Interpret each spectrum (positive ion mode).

{"spectrumId": "S1", "precursorMz": 487.3434, "z": "1+", "mz": [81.070, 95.085, 107.086, 109.101, 119.086, 121.101, 133.101, 135.117, 147.117, 149.132, 159.117, 163.148, 187.148, 189.164, 191.179, 233.153, 411.198, 429.208], "intensity": [0.201, 0.502, 0.243, 0.332, 0.212, 0.425, 0.234, 0.303, 0.245, 0.199, 0.238, 0.229, 0.345, 0.214, 0.699, 0.272, 1.000, 0.723], "assignment": ["C6H9+", "C7H11+", "C8H11+", "C8H13+", "C9H11+", "C9H13+", "C10H13+", "C10H15+", "C11H15+", "C11H17+", "C12H15+", "C12H19+", "C14H19+", "C14H21+", "C14H23+", "C15H21O2+", "", ""]}
Result: C30H47O5+; most likely C30H46O5 as [M+H]+. No structure assigned. Elutes at 296 s.
Structure candidates for C30H46O5 [M+H]+, most likely first: CC1(C(=O)O)CCC2(C(=O)O)CCC3(C)C(=CCC4C5(C)CCC(O)C(C)(C)C5CCC43C)C2C1 0.21 | other 0.79

{"spectrumId": "S2", "precursorMz": 293.2461, "z": "1+", "mz": [67.055, 69.070, 81.070, 83.086, 93.070, 95.085, 107.085, 109.101, 121.101, 123.117, 131.085, 135.116, 137.132, 149.132, 151.112, 159.117, 173.132, 293.246], "intensity": [0.600, 0.130, 1.000, 0.118, 0.141, 0.976, 0.161, 0.464, 0.154, 0.264, 0.094, 0.117, 0.119, 0.092, 0.107, 0.106, 0.112, 0.145], "assignment": ["C5H7+", "C5H9+", "C6H9+", "C6H11+", "C7H9+", "C7H11+", "C8H11+", "C8H13+", "C9H13+", "C9H15+", "C10H11+", "C10H15+", "C10H17+", "C11H17+", "C10H15O+", "C12H15+", "", "C19H33O2+ (precursor)"]}
Result: Tentatively the lipid FA 18:3 methyl ester (C19H32O2, [M+H]+). Elutes at 289 s.

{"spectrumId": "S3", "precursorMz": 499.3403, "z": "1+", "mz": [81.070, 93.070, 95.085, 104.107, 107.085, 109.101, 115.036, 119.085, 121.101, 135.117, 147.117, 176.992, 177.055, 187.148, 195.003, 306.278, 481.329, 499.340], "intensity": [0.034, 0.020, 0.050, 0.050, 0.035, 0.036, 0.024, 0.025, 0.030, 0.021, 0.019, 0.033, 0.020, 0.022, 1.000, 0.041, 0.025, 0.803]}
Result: Ion formula probably C31H47O5+. A better scan would help confirm this. Much of the strong signal is not assigned to this ion. Elutes at 303 s.

{"spectrumId": "S4", "precursorMz": 469.3338, "z": "1+", "mz": [81.070, 95.085, 104.107, 107.085, 109.101, 119.086, 121.101, 133.101, 135.117, 147.116, 161.132, 163.148, 173.132, 187.148, 191.179, 219.138, 233.153, 469.333], "intensity": [0.221, 0.468, 1.000, 0.200, 0.303, 0.177, 0.362, 0.175, 0.211, 0.196, 0.198, 0.236, 0.243, 0.297, 0.465, 0.296, 0.482, 0.502], "assignment": ["C6H9+", "C7H11+", "", "C8H11+", "C8H13+", "C9H11+", "C9H13+", "C10H13+", "C10H15+", "C11H15+", "C12H17+", "C12H19+", "C13H17+", "C14H19+", "C14H23+", "C14H19O2+", "C15H21O2+", "C30H45O4+ (precursor)"]}
Result: Composition C30H45O4+; not identified further. Likely class: Prenol lipids. Elutes at 305 s.

{"spectrumId": "S5", "precursorMz": 297.2418, "z": "1+", "mz": [57.070, 67.055, 69.070, 71.086, 81.070, 83.086, 85.101, 95.085, 97.101, 107.085, 109.101, 121.101, 123.117, 135.117, 149.132, 219.211, 237.221, 279.231], "intensity": [0.490, 0.459, 0.502, 0.384, 0.893, 0.547, 0.274, 1.000, 0.346, 0.315, 0.557, 0.446, 0.355, 0.414, 0.362, 0.415, 0.309, 0.287], "assignment": ["C4H9+", "C5H7+", "C5H9+", "C5H11+", "C6H9+", "C6H11+", "C6H13+", "C7H11+", "C7H13+", "C8H11+", "C8H13+", "C9H13+", "C9H15+", "C10H15+", "C11H17+", "C16H27+ loss of C2H6O3", "C16H29O+ loss of C2H4O2", "C18H31O2+ loss of H2O"]}
Result: Tentatively the lipid FA 18:1;O2 (C18H34O4, [M+H-H2O]+). Elutes at 307 s.

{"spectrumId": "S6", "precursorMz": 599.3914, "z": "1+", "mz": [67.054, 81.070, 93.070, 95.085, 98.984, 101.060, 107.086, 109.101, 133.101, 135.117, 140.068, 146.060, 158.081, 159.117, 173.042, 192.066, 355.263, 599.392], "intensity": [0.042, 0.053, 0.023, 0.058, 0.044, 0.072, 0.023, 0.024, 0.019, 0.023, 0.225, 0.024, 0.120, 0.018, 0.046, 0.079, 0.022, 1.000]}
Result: Ion formula probably C36H55O7+. A better scan would help confirm this. Elutes at 298 s.

{"spectrumId": "S7", "precursorMz": 455.3164, "z": "1+", "mz": [81.070, 95.085, 104.107, 107.085, 109.101, 119.085, 121.101, 133.101, 147.117, 159.117, 161.132, 163.148, 173.132, 175.148, 187.148, 189.163, 201.163, 415.281], "intensity": [0.278, 0.578, 0.266, 0.385, 0.379, 0.526, 0.450, 0.299, 0.294, 0.338, 0.300, 0.274, 0.282, 0.299, 0.323, 0.269, 0.279, 1.000], "assignment": ["C6H9+", "C7H11+", "", "C8H11+", "C8H13+", "C9H11+", "C9H13+", "C10H13+", "C11H15+", "C12H15+", "C12H17+", "C12H19+", "C13H17+", "C13H19+", "C14H19+", "C14H21+", "C15H21+", "C26H39O4+ loss of C3H4"]}
Result: Composition C29H43O4+; not identified further. A better scan would help confirm this. Elutes at 299 s.

{"spectrumId": "S8", "precursorMz": 473.3244, "z": "1+", "mz": [80.948, 81.070, 95.085, 107.085, 109.101, 119.085, 121.101, 133.101, 135.117, 149.132, 161.132, 173.132, 175.148, 177.164, 187.148, 189.164, 191.179, 409.309], "intensity": [1.000, 0.251, 0.430, 0.278, 0.321, 0.345, 0.471, 0.248, 0.251, 0.379, 0.267, 0.300, 0.342, 0.680, 0.281, 0.383, 0.295, 0.307], "assignment": ["", "C6H9+", "C7H11+", "C8H11+", "C8H13+", "C9H11+", "C9H13+", "C10H13+", "C10H15+", "C11H17+", "C12H17+", "C13H17+", "C13H19+", "C13H21+", "C14H19+", "C14H21+", "C14H23+", "C28H41O2+ loss of CH2O2 + H2O"]}
Result: C29H45O5+; most likely C29H44O5 as [M+H]+. No structure assigned. Elutes at 299 s.

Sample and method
Source: Mus musculus
Mass spectrometer: Q Exactive
Preparation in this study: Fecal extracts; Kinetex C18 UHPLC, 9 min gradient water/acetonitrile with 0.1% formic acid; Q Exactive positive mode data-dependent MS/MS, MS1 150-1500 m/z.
Method: C18 UHPLC, Q Exactive, positive mode
Strain: C57BL/6N
Material: feces
Dataset: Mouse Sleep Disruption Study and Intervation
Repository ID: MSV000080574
